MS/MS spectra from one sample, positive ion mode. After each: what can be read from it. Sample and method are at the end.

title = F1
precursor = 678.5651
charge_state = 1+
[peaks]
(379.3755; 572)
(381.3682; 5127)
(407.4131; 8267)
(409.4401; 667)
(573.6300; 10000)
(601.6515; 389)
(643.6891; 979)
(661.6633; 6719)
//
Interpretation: Composition C41H76NO6+; not identified further. A better scan would help confirm this. Much of the strong signal is not assigned to this ion. Retention 61.7 min.

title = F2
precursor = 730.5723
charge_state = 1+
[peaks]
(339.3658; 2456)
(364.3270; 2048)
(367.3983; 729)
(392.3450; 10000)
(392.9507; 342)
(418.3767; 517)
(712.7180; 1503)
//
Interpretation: Composition C41H81NO7P+; not identified further. Likely class: Glycerophospholipids. A better scan would help confirm this. Retention 60.7 min.

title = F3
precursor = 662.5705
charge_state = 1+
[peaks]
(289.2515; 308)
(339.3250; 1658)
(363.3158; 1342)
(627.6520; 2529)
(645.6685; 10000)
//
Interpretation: Ion formula probably C41H76NO5+. A better scan would help confirm this. Much of the strong signal is not assigned to this ion. Retention 60.5 min.

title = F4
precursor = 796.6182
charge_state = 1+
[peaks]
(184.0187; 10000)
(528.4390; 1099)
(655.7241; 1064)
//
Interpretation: Ion formula probably C46H87NO7P+. Much of the strong signal is not assigned to this ion. Retention 60.7 min.

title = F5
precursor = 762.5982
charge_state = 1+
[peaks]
(184.0388; 10000) "C11H6NO2+"
(184.9879; 1262) "C6H4NO4P+•"
(294.3344; 1024)
//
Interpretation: A weak lead: PC 34:0, C42H84NO8P, [M+H]+. A better scan would help confirm this. Retention 60.9 min.

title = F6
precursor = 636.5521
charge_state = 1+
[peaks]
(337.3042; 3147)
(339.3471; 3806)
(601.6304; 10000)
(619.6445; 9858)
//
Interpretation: Composition C39H74NO5+; not identified further. A better scan would help confirm this. Much of the strong signal is not assigned to this ion. Retention 59.4 min.

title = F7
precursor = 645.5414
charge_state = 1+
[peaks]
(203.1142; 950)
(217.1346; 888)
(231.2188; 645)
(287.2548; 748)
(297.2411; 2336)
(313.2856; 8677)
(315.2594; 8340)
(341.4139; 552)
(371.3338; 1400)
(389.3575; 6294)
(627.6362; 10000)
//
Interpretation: Composition C41H73O5+; not identified further. A better scan would help confirm this. Much of the strong signal is not assigned to this ion. Retention 61.0 min.

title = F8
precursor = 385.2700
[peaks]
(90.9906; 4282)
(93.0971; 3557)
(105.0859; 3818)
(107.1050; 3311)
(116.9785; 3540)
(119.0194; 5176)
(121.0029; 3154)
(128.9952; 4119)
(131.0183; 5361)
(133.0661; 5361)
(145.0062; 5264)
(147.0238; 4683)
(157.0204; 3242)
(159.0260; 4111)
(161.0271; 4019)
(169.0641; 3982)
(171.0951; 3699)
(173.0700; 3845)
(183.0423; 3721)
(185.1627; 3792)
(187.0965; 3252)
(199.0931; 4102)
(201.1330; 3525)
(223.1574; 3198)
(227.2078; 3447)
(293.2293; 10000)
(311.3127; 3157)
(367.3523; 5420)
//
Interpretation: Composition C25H37O3+; not identified further. A better scan would help confirm this. Much of the strong signal is not assigned to this ion. Retention 60.6 min.

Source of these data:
Organism: Papio anubis
Instrument: LTQ Orbitrap Velos (Thermo Scientific)
Preparation in this study: Lipid extraction from fetal left ventricle tissue; nanoACQUITY UPLC HSS T3 reverse-phase column, positive ESI, LTQ Orbitrap Velos, m/z 200-2000.
Material: fetal cardiac tissue
Project: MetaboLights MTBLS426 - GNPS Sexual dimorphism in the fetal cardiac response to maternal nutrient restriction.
